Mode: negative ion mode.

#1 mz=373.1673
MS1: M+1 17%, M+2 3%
59.0137:2[C2H3O2-] 63.9622:36 64.9701:4[HO2S-] 79.9570:54 80.9648:33[HO3S-] 87.0448:2[C4H7O2-] 96.9596:8[HO4S-] 149.0273:6[C5H9O3S-] 151.0064:4[C4H7O4S-] 189.0583:5[C8H13O3S-] 221.1533:4[C14H21O2-] 223.1694:27[C14H23O2-] 224.1734:3 233.1539:2[C15H21O2-] 235.1693:16[C15H23O2-] 236.1719:2 251.1644:10[C15H23O3-] 275.2003:23[C18H27O2- (H2O4S lost)] 276.2036:3 285.1152:5[C14H21O4S- (C4H8O2 lost)] 287.1290:2 291.1953:9[C18H27O3- (H2O3S lost)] 293.2111:29[C18H29O3- (SO3 lost)] 294.2142:3 303.1256:6[C14H23O5S- (C4H6O lost)] 309.2062:3[C18H29O4- (O2S lost)] 355.1570:11[C18H27O5S- (H2O lost)] 373.1679:100[precursor]
-> Ion C18H29O6S-, likely [M-H]- of C18H30O6S; structure open. A better scan would help confirm this. Estimated probability 0.93. tR 4.8 min. CE 30.

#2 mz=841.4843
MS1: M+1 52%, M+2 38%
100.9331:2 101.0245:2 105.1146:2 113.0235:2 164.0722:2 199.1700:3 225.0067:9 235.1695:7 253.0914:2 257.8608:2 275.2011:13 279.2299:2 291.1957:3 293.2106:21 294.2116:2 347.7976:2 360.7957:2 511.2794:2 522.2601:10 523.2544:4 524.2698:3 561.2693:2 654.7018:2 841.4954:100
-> By mass alone: 113.0235 C5H5O3-, 101.0245 C4H5O3-. tR 4.8 min. CE 30.

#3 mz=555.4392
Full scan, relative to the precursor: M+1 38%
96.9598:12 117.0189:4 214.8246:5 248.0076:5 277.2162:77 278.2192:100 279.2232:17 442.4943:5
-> Ion formula C36H59O4-; adduct and structure open. Some main peaks are unassigned, so the spectrum may be mixed. tR 5.0 min. CE 30.

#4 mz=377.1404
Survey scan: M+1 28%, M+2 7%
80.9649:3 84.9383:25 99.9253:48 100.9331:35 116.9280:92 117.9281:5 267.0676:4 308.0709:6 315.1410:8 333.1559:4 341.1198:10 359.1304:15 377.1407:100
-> Precursor loses H2O to 359.1304, 2 H2O to 341.1198. tR 5.0 min. CE 30.

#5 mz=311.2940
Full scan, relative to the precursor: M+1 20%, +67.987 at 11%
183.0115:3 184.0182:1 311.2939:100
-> Ion C20H39O2-, likely [M-H]- of C20H40O2; structure open. tR 5.1 min. CE 30.

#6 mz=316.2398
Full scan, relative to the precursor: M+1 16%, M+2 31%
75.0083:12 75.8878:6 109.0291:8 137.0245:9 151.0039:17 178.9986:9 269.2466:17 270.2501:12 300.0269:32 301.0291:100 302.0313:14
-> By mass alone: 109.0291 C6H5O2-, 75.0083 C2H3O3-. tR 5.2 min. CE 30.

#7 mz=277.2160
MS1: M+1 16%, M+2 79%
59.0135:1[C2H3O2-] 259.2057:1[C18H27O- (H2O lost)] 277.2160:100[precursor]
-> Ion formula C18H29O2-; adduct and structure open. May be an in-source fragment. Estimated probability 0.99. tR 5.2 min. CE 30.

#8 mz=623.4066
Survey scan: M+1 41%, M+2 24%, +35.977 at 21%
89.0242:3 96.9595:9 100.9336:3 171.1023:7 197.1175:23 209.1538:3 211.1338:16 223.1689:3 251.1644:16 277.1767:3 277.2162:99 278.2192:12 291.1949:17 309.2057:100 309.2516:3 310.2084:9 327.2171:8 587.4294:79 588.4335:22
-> Precursor loses HCl to 587.4294. By mass alone: 171.1023 C9H15O3-. tR 5.3 min. CE 30.

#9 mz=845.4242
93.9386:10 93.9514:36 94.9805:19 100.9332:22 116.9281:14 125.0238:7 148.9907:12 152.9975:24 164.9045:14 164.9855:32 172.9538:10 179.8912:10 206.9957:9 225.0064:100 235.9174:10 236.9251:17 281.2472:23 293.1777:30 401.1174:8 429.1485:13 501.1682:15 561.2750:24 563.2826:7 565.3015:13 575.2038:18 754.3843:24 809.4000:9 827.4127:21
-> By mass alone: 125.0238 C6H5O3-. The spectrum may be mixed. tR 5.6 min. CE 30.

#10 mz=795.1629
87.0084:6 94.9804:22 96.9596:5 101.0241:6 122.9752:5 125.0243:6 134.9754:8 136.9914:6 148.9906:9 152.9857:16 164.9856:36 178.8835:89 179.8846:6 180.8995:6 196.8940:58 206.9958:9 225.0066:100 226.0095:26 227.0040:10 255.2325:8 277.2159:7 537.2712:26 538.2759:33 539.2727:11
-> By mass alone: 125.0243 C6H5O3-, 101.0241 C4H5O3-, 87.0084 C3H3O3-. The spectrum may be mixed. tR 5.6 min. CE 30.

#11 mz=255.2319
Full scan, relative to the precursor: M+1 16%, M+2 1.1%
116.9281:1 211.2059:6[C14H27O- (C2H4O lost)] 255.2318:100[precursor]
-> Ion C16H31O2-, likely [M-H]- of C16H32O2; structure open. Estimated probability 0.75. tR 5.9 min. CE 30.

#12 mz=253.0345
59.0136:100[C2H3O2-] 87.0084:31[C3H3O3-] 89.0240:6[C3H5O3-] 103.0032:30[C3H3O4-] 121.0290:45[C7H5O2-] 130.9981:16[C4H3O5-] 161.0454:4 171.1024:3 193.0700:7
-> [M-H]- of C11H10O7; best candidate, uncertain: Benzoyl meso-tartaric acid, O=C(OC(C(=O)O)C(O)C(=O)O)c1ccccc1. Likely class: Benzene and substituted derivatives. Estimated probability 0.66. The spectrum may be mixed. tR 5.9 min. CE 30.
Chance of each structure for C11H10O7 [M-H]-: Benzoyl meso-tartaric acid, O=C(OC(C(=O)O)C(O)C(=O)O)c1ccccc1: 0.66; 4-benzoyloxy-2,3-dihydroxy-4-oxobutanoic acid, O=C(OC(=O)C(O)C(O)C(=O)O)c1ccccc1: 0.08; something else: 0.26

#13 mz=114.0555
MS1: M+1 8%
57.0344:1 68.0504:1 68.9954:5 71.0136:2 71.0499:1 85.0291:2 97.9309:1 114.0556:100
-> Ion formula C5H8NO2-; adduct and structure open. tR 5.9 min. CE 30.

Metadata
Organism: Medicago sativa (alfalfa silage)
Mass spectrometer: Thermo Orbitrap Exploris 120
Method: negative mode
Treatment: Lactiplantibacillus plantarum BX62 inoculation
Material: alfalfa silage
Sample: sample source: BX62 Silage; chromatography: Reversed phase; Phenomenex Kinetex HILIC (50 x 2.1 mm, 2.6 μm); factor: BX62 inoculation
Data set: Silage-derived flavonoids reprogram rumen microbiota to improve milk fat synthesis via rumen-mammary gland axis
